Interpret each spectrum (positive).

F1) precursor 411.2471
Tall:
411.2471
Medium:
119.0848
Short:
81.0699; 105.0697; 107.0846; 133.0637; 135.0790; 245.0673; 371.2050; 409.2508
Likely formula C24H36O4 ([M+Na]+, ion C24H36NaO4+). Class: Steroids and steroid derivatives. This scan alone may not settle the call. Confidence 0.83. Eluted at 5.7 min.
Ranked candidates for C24H36O4 [M+Na]+: 3,12-Diketocholanic acid, CC(CCC(=O)O)C1CCC2C3CCC4CC(=O)CCC4(C)C3CC(=O)C12C: 0.33; 3,7-Diketocholanic acid, CC(CCC(=O)O)C1CCC2C3C(=O)CC4CC(=O)CCC4(C)C3CCC12C: 0.04; something else: 0.63
Peak formulas, by exact mass: 81.0699 C6H9+; 105.0697 C8H9+; 119.0848 C9H11+; 411.2471 C24H36NaO4+ precursor

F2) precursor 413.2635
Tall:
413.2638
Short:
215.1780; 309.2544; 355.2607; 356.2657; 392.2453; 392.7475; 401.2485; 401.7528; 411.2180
Composition C24H38NaO4+; not identified further. This scan alone may not settle the call. Eluted at 5.6 min.

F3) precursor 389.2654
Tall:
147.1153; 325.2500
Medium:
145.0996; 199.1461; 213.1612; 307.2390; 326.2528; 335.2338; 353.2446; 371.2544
Composition C24H37O4+; not identified further. Class: Steroids and steroid derivatives. This scan alone may not settle the call. Confidence 0.97. Eluted at 5.7 min.
Peak formulas, by exact mass: 145.0996 C11H13+; 147.1153 C11H15+; 199.1461 C15H19+; 213.1612 C16H21+; 307.2390 C23H31+ loss of CH6O4; 325.2500 C23H33O+ loss of CH2O2 + H2O; 335.2338 C24H31O+ loss of 3 H2O; 353.2446 C24H33O2+ loss of 2 H2O; 371.2544 C24H35O3+ loss of H2O

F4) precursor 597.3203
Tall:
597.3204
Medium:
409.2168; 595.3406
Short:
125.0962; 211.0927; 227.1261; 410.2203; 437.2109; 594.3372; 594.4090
Composition C29H50NaO11+; not identified further. Class: Glycerolipids. Confidence 0.98. Eluted at 5.7 min.
Peak formulas, by exact mass: 125.0962 C8H13O+; 211.0927 C9H16NaO4+; 437.2109 C21H34NaO8+; 597.3204 C29H50NaO11+ precursor

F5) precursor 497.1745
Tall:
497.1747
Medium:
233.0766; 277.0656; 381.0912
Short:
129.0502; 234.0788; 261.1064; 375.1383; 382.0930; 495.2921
Likely formula C25H30O9 ([M+Na]+, ion C25H30NaO9+). Class: Benzene and substituted derivatives. Confidence 0.88. Eluted at 5.7 min.
Peak formulas, by exact mass: 129.0502 C4H10NaO3+; 233.0766 C11H14NaO4+; 261.1064 C13H18NaO4+; 277.0656 C12H14NaO6+; 375.1383 C18H24NaO7+; 381.0912 C19H18NaO7+; 497.1747 C25H30NaO9+ precursor

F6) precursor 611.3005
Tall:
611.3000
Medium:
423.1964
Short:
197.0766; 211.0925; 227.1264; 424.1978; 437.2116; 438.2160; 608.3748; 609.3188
Best ion formula, uncertain: C29H48NaO12+. Eluted at 5.6 min.
Peak formulas, by exact mass: 197.0766 C8H14NaO4+; 211.0925 C9H16NaO4+; 611.3000 C29H48NaO12+ precursor

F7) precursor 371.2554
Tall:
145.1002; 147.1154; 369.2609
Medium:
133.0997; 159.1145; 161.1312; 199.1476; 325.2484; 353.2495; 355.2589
Best ion formula, uncertain: C24H35O3+. This scan alone may not settle the call. Confidence 0.89. Eluted at 5.7 min.
Ranked candidates for C24H36O4 [M+H-H2O]+: 3,12-Diketocholanic acid, CC(CCC(=O)O)C1CCC2C3CCC4CC(=O)CCC4(C)C3CC(=O)C12C: 0.34; something else: 0.66
Peak formulas, by exact mass: 133.0997 C10H13+; 145.1002 C11H13+; 147.1154 C11H15+; 161.1312 C12H17+; 199.1476 C15H19+; 325.2484 C23H33O+ loss of CH2O2; 353.2495 C24H33O2+ loss of H2O

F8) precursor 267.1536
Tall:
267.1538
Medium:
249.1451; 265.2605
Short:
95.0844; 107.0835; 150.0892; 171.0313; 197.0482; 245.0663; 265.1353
Best ion formula, uncertain: C13H24NaO4+. This scan alone may not settle the call. Eluted at 5.7 min.

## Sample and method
Sample origin: Homo sapiens
Instrument: impact
Sample metadata: method: C18 RP-UHPLC, positive mode, Bruker Maxis Impact; material: Stool
Title: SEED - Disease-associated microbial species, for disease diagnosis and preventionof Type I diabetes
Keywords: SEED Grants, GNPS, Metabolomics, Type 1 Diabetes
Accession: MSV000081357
